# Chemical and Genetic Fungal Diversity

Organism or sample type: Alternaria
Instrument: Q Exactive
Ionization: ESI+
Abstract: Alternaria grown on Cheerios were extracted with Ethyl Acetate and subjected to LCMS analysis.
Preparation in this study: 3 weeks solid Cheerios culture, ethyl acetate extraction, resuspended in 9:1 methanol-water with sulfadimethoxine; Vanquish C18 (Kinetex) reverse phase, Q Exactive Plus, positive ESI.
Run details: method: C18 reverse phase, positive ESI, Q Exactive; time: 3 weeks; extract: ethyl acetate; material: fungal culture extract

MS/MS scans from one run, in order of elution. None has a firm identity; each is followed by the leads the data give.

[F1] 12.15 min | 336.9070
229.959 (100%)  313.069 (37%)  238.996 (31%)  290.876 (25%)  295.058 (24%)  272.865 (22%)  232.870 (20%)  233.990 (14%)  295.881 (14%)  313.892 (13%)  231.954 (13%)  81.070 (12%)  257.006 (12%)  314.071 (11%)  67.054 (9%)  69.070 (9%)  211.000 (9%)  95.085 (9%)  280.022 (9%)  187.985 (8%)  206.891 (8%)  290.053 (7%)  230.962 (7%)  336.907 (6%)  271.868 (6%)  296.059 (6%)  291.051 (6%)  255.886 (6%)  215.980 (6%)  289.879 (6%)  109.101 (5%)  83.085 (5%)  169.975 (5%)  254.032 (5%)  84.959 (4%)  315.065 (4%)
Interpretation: Likely inorganic or metal-containing ion.

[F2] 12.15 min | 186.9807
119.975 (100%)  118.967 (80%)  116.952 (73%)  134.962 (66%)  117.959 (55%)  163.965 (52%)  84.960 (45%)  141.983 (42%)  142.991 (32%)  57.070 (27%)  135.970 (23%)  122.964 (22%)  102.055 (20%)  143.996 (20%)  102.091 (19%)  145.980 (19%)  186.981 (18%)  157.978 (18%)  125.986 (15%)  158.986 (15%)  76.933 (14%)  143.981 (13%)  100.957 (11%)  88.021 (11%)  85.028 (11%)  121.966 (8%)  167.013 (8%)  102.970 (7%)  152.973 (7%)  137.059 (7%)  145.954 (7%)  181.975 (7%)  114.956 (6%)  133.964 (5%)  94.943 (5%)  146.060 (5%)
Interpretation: Likely inorganic or metal-containing ion.

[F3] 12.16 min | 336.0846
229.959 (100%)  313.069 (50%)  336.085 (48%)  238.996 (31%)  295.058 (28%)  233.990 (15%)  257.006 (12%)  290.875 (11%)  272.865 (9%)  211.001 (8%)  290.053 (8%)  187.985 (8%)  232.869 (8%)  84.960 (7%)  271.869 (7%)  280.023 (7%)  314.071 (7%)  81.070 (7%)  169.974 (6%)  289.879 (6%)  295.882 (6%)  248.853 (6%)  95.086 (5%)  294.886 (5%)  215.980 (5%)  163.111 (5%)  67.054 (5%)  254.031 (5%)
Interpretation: By mass alone: 95.086 C7H11+, 81.070 C6H9+.

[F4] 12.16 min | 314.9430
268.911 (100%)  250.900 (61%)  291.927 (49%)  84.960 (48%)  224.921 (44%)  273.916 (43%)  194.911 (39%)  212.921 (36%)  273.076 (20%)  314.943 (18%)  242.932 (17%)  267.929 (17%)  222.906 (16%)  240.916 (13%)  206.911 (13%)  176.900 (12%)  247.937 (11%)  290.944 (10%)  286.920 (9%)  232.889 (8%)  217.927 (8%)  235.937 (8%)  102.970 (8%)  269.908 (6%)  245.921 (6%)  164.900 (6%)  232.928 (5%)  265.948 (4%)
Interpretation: Likely inorganic or metal-containing ion.

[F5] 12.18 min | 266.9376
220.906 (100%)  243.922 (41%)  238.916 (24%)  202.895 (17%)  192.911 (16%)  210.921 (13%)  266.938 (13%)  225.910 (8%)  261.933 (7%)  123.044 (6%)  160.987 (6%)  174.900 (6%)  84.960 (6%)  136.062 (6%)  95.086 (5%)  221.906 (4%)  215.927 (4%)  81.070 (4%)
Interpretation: Likely inorganic or metal-containing ion.

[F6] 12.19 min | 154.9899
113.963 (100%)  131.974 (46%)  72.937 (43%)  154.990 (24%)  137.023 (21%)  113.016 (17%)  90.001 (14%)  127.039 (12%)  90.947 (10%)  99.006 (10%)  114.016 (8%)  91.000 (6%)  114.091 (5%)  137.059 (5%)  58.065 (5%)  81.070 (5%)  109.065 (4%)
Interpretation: Likely iron adduct ion: FeC4H7N2O+.

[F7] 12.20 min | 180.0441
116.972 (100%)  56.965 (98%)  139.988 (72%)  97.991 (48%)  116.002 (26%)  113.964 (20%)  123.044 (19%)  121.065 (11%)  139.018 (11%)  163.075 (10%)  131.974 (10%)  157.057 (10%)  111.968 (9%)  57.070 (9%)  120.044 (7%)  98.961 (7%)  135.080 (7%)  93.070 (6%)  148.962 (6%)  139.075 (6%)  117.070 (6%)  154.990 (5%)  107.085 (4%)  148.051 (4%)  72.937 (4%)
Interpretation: By mass alone: 117.070 C9H9+, 57.070 C4H9+.

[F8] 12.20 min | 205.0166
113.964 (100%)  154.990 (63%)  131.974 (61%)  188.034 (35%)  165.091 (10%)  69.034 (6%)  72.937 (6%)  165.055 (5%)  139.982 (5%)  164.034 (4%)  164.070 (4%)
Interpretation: Likely iron adduct ion: FeC7H9N4+.
